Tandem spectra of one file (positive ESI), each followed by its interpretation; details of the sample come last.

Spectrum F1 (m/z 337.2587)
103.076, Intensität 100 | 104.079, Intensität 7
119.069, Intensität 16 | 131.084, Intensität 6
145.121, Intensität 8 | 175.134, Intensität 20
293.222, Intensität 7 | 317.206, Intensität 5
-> Likely formula C17H36O6 ([M+H]+, ion C17H37O6+). Class: Organooxygen compounds. Observed at 4.1 min.
Possible structures for C17H36O6 [M+H]+ (probability): 0.47 CCCCOCCOCCOCOCCOCCOCCCC; 0.12 CC(C)COCCOCCOCOCCOCCOCC(C)C; 0.41 something else
Peak formulas, by exact mass: 103.076 C5H11O2+; 119.069 C5H11O3+; 175.134 C9H19O3+

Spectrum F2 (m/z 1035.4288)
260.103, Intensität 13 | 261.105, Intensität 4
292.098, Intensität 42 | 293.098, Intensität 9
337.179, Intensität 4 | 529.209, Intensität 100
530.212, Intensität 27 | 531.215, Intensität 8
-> Ion formula C64H60N4NaO8+; adduct and structure open. Much of the strong signal is not assigned to this ion. Observed at 5.2 min.

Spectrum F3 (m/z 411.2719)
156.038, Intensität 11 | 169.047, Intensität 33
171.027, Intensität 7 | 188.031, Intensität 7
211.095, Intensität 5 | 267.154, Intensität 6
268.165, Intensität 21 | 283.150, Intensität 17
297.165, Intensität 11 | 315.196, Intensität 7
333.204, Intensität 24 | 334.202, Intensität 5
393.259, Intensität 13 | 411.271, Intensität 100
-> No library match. Tentative formulas, best first: C21H40NaO6+ (62% of fragment height). Mass differences fit H2O to 393.259. Observed at 5.3 min.

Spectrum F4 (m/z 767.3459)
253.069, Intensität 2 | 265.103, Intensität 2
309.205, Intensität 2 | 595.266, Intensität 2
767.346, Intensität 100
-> Ion formula probably C36H56NaO16+. Observed at 5.4 min.

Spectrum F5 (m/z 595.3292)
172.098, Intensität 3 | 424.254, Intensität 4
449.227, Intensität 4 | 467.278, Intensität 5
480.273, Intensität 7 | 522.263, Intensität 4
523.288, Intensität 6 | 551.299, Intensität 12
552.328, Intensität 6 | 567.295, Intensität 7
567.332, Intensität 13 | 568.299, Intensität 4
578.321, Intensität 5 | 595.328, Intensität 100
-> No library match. No formula scored well. Mass differences fit CO to 567.332, C2H4 to 567.295. Observed at 8.7 min.

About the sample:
Species: Cyanobacteria
MS platform: maXis
Study: Cyanobacteria Plate 32 33 34
Tags: cyanobacterial extracts
MassIVE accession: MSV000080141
